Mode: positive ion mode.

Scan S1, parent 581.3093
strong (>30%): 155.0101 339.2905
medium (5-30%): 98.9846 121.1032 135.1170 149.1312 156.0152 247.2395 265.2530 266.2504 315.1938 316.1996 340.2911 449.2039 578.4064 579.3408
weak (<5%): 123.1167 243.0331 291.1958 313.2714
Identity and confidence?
Tentatively the lipid LPI 18:1 (C27H51O12P, [M+H-H2O]+). A better scan would help confirm this. Estimated probability 0.51. Eluted at 7.0 min.
Annotated peaks: m/z 339.2905 C21H39O3+; m/z 315.1938 C13H32O6P+; m/z 291.1958 C18H27O3+; m/z 265.2530 C18H33O+; m/z 155.0101 C3H8O5P+; m/z 135.1170 C10H15+; m/z 123.1167 C9H15+; m/z 98.9846 H4O4P+

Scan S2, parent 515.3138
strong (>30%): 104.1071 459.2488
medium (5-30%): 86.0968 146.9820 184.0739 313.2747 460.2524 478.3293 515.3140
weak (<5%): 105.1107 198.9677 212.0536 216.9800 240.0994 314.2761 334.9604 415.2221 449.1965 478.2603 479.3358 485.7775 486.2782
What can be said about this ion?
By mass alone: 104.1071 C5H14NO+, 86.0968 C5H12N+. Commonly read as 104.1071 (choline), though other structures fit. No confident formula. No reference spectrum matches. Eluted at 7.0 min.

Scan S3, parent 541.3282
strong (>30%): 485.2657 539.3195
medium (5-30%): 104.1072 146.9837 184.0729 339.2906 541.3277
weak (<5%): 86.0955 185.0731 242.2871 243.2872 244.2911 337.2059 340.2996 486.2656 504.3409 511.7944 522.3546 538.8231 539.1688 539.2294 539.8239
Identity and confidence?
Mass differences fit C4H8 to 485.2657. By mass alone: 104.1072 C5H14NO+. Commonly read as 104.1072 (choline), though other structures fit. No confident formula. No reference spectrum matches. Eluted at 7.2 min.

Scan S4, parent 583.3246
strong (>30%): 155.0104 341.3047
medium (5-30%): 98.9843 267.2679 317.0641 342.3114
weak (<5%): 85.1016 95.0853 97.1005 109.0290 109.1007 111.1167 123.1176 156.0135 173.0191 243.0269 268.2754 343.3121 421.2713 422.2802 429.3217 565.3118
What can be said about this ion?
Probably LPI 18:0, C27H53O12P, as [M+H-H2O]+. Estimated probability 0.79. Eluted at 7.4 min.
Annotated peaks: m/z 421.2713 C21H42O6P+; m/z 341.3047 C21H41O3+; m/z 317.0641 C9H18O10P+; m/z 267.2679 C18H35O+; m/z 155.0104 C3H8O5P+; m/z 98.9843 H4O4P+; m/z 95.0853 C7H11+

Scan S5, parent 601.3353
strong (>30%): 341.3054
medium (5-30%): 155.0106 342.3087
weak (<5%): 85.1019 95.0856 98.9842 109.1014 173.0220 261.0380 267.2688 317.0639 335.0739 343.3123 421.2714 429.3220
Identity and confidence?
Probably LPI 18:0, C27H53O12P, as [M+H]+. Estimated probability 0.78. Eluted at 7.4 min.
Annotated peaks: m/z 341.3054 C21H41O3+; m/z 155.0106 C3H8O5P+

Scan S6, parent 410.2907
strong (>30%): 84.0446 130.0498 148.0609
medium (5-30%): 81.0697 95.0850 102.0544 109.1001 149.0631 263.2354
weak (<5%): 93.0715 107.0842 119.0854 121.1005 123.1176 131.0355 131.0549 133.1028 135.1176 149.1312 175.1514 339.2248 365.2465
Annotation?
Ion C23H40NO5+, likely [M+H]+ of C23H39NO5; structure open. Likely class: Carboxylic acids and derivatives. Estimated probability 0.97. Eluted at 7.5 min.
Annotated peaks: m/z 148.0609 C5H10NO4+; m/z 130.0498 C5H8NO3+; m/z 102.0544 C4H8NO2+; m/z 95.0850 C7H11+; m/z 84.0446 C4H6NO+; m/z 81.0697 C6H9+

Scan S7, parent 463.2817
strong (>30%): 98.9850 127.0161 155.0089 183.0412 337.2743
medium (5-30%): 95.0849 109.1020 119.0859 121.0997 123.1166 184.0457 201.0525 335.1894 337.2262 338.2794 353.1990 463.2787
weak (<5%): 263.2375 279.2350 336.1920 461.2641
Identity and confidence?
[M+H]+ of C23H43O7P; a weak lead is CCCCCC=CCC=CCCCCCCCC(=O)OCC(O)COP(=O)(O)OCC or something close to it. Estimated probability 0.52. Eluted at 7.6 min.
Annotated peaks: m/z 463.2787 C23H44O7P+ precursor; m/z 337.2743 C21H37O3+; m/z 263.2375 C18H31O+; m/z 201.0525 C5H14O6P+; m/z 183.0412 C5H12O5P+; m/z 127.0161 C2H8O4P+; m/z 123.1166 C9H15+; m/z 119.0859 C9H11+; m/z 109.1020 C8H13+; m/z 98.9850 H4O4P+; m/z 95.0849 C7H11+
Structure candidates for C23H43O7P [M+H]+, most likely first: CCCCCC=CCC=CCCCCCCCC(=O)OCC(O)COP(=O)(O)OCC, p=41%; CCCCCC=CCC=CCCCCCCCC(=O)OC(CO)COP(=O)(O)OCC (in silico), p=5%; something else, p=54%

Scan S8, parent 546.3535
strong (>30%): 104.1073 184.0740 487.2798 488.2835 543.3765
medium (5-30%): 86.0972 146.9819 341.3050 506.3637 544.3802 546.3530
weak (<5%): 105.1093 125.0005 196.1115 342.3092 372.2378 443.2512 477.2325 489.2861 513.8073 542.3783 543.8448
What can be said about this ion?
Tentatively the lipid LPC 18:0 (C26H54NO7P, [M+Na]+). Estimated probability 0.52. Eluted at 7.7 min.
Annotated peaks: m/z 546.3530 C26H54NNaO7P+ precursor; m/z 487.2798 C23H45NaO7P+ loss of C3H9N; m/z 341.3050 C21H41O3+; m/z 146.9819 C2H5NaO4P+; m/z 104.1073 C5H14NO+; m/z 86.0972 C5H12N+

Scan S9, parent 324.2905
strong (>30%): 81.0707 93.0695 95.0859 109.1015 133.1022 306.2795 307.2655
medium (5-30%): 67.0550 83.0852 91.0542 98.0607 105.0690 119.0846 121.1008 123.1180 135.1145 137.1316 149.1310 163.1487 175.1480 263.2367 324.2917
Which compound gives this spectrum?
Ion C20H38NO2+, likely [M+H]+ of C20H37NO2; structure open. Estimated probability 0.98. Eluted at 7.7 min.
Annotated peaks: m/z 324.2917 C20H38NO2+ precursor; m/z 306.2795 C20H36NO+ loss of H2O; m/z 263.2367 C18H31O+ loss of C2H7NO; m/z 175.1480 C13H19+; m/z 163.1487 C12H19+; m/z 133.1022 C10H13+; m/z 123.1180 C9H15+; m/z 121.1008 C9H13+; m/z 109.1015 C8H13+; m/z 98.0607 C5H8NO+; m/z 95.0859 C7H11+; m/z 93.0695 C7H9+; m/z 91.0542 C7H7+; m/z 83.0852 C6H11+; m/z 81.0707 C6H9+; m/z 67.0550 C5H7+

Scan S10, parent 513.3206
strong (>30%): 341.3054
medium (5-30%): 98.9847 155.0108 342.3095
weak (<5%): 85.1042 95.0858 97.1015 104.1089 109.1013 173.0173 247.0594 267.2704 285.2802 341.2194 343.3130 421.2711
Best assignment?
Probably LPG 18:0, C24H49O9P, as [M+H]+. Estimated probability 0.74. Eluted at 7.8 min.
Annotated peaks: m/z 341.3054 C21H41O3+; m/z 155.0108 C3H8O5P+; m/z 98.9847 H4O4P+

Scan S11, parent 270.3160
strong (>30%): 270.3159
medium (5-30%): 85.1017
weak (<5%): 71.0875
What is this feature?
Composition C18H40N+; not identified further. Estimated probability 1.00. Eluted at 8.0 min.
Annotated peaks: m/z 270.3159 C18H40N+ precursor; m/z 85.1017 C6H13+

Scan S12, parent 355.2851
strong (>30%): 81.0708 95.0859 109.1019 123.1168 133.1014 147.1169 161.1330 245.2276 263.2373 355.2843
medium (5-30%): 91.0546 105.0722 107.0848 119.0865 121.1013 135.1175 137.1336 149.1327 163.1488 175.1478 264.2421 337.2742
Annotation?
Ion C21H39O4+, likely [M+H]+ of C21H38O4; structure open. Estimated probability 0.95. Eluted at 8.2 min.
Annotated peaks: m/z 355.2843 C21H39O4+ precursor; m/z 337.2742 C21H37O3+ loss of H2O; m/z 263.2373 C18H31O+ loss of C3H8O3; m/z 245.2276 C18H29+; m/z 175.1478 C13H19+; m/z 163.1488 C12H19+; m/z 161.1330 C12H17+; m/z 149.1327 C11H17+; m/z 147.1169 C11H15+; m/z 137.1336 C10H17+; m/z 135.1175 C10H15+; m/z 133.1014 C10H13+; m/z 123.1168 C9H15+; m/z 121.1013 C9H13+; m/z 119.0865 C9H11+; m/z 109.1019 C8H13+; m/z 107.0848 C8H11+; m/z 95.0859 C7H11+; m/z 91.0546 C7H7+; m/z 81.0708 C6H9+

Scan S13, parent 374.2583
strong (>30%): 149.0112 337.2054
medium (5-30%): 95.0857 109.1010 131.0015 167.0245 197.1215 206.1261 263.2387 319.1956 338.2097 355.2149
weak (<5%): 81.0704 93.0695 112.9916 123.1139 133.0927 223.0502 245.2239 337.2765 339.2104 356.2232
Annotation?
By mass alone: 109.1010 C8H13+, 95.0857 C7H11+. No confident formula. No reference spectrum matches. Eluted at 8.2 min.

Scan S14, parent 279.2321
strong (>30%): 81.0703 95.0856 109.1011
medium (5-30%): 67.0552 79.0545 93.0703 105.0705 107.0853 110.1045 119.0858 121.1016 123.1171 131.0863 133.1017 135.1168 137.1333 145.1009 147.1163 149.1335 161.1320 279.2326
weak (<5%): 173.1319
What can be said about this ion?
Probably FA 18:3, C18H30O2, as [M+H]+. Estimated probability 0.83. Eluted at 8.2 min.
Annotated peaks: m/z 279.2326 C18H31O2+ precursor; m/z 161.1320 C12H17+; m/z 149.1335 C11H17+; m/z 147.1163 C11H15+; m/z 145.1009 C11H13+; m/z 137.1333 C10H17+; m/z 135.1168 C10H15+; m/z 133.1017 C10H13+; m/z 131.0863 C10H11+; m/z 123.1171 C9H15+; m/z 121.1016 C9H13+; m/z 119.0858 C9H11+; m/z 109.1011 C8H13+; m/z 107.0853 C8H11+; m/z 105.0705 C8H9+; m/z 95.0856 C7H11+; m/z 93.0703 C7H9+; m/z 81.0703 C6H9+; m/z 79.0545 C6H7+; m/z 67.0552 C5H7+

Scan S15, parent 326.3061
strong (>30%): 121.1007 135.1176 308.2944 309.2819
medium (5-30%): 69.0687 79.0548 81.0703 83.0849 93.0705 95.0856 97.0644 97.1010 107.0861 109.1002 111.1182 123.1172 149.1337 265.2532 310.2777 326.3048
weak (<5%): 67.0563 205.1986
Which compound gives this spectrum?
Tentatively the lipid NAE 18:1 (C20H39NO2, [M+H]+). Estimated probability 0.52. Eluted at 8.2 min.
Annotated peaks: m/z 326.3048 C20H40NO2+ precursor; m/z 308.2944 C20H38NO+ loss of H2O; m/z 265.2532 C18H33O+ loss of C2H7NO; m/z 135.1176 C10H15+; m/z 123.1172 C9H15+; m/z 121.1007 C9H13+; m/z 107.0861 C8H11+; m/z 97.1010 C7H13+; m/z 97.0644 C6H9O+; m/z 95.0856 C7H11+; m/z 93.0705 C7H9+; m/z 83.0849 C6H11+; m/z 81.0703 C6H9+; m/z 79.0548 C6H7+

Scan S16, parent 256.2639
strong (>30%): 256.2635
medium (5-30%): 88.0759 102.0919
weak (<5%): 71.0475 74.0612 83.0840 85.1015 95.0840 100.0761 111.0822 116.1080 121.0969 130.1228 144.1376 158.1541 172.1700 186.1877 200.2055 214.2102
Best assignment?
Likely Palmitamide, CCCCCCCCCCCCCCCC(N)=O or a close isomer (C16H33NO, [M+H]+). Estimated probability 0.75. Eluted at 8.3 min.
Annotated peaks: m/z 256.2635 C16H34NO+ precursor; m/z 172.1700 C10H22NO+ loss of C6H12; m/z 158.1541 C9H20NO+ loss of C7H14; m/z 144.1376 C8H18NO+; m/z 130.1228 C7H16NO+; m/z 116.1080 C6H14NO+; m/z 102.0919 C5H12NO+; m/z 100.0761 C5H10NO+; m/z 88.0759 C4H10NO+; m/z 85.1015 C6H13+
Structure candidates for C16H33NO [M+H]+, most likely first: Palmitamide, CCCCCCCCCCCCCCCC(N)=O, p=75%; something else, p=25%

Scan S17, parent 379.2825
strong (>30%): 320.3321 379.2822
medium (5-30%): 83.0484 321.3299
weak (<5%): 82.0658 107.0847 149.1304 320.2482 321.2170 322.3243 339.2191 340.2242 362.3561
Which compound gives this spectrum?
Tentative composition C21H40NaO4+. A better scan would help confirm this. Some main peaks are unassigned, so the spectrum may be mixed. Eluted at 8.6 min.

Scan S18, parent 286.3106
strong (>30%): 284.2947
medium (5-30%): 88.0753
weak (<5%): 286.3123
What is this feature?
Composition C18H40NO+; not identified further. Eluted at 8.8 min.

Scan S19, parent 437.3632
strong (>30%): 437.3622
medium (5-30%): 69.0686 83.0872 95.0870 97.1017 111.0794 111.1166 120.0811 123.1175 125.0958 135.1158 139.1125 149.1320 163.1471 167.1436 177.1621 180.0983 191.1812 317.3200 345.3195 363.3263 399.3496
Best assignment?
By mass alone: 167.1436 C11H19O+, 139.1125 C9H15O+, 125.0958 C8H13O+, 123.1175 C9H15+, 120.0811 C8H10N+, 111.1166 C8H15+, 97.1017 C7H13+. Commonly read as 120.0811 (phenylalanine immonium), though other structures fit. No confident formula. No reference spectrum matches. Eluted at 8.8 min.

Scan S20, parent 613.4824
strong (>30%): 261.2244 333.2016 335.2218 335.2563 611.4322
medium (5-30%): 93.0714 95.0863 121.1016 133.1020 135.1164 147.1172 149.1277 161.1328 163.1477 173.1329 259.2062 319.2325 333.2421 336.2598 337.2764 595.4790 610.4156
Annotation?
Composition C39H65O5+; not identified further. A better scan would help confirm this. Eluted at 9.3 min.

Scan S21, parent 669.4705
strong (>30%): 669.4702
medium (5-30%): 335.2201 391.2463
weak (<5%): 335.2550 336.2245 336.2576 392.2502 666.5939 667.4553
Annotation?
Tentative composition C39H66NaO7+. Eluted at 9.5 min.
Annotated peaks: m/z 669.4702 C39H66NaO7+ precursor; m/z 391.2463 C21H36NaO5+; m/z 335.2550 C19H36NaO3+; m/z 335.2201 C18H32NaO4+

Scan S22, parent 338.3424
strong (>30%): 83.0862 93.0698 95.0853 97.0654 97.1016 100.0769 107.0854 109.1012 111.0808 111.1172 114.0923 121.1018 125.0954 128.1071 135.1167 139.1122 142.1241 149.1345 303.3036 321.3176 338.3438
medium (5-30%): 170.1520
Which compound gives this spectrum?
Ion C22H44NO+, likely [M+H]+ of C22H43NO; structure open. Estimated probability 0.96. Eluted at 9.8 min.
Annotated peaks: m/z 338.3438 C22H44NO+ precursor; m/z 139.1122 C9H15O+; m/z 135.1167 C10H15+; m/z 128.1071 C7H14NO+; m/z 125.0954 C8H13O+; m/z 121.1018 C9H13+; m/z 114.0923 C6H12NO+; m/z 111.1172 C8H15+; m/z 111.0808 C7H11O+; m/z 109.1012 C8H13+; m/z 107.0854 C8H11+; m/z 97.1016 C7H13+; m/z 97.0654 C6H9O+; m/z 95.0853 C7H11+; m/z 93.0698 C7H9+; m/z 83.0862 C6H11+

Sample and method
Source given for the study: food metagenome
Instrument: maXis
Study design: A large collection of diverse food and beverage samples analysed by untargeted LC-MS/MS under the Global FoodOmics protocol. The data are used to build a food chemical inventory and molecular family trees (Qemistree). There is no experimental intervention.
Material: black chia seeds
Project: GFOP - subsets - Qemistree
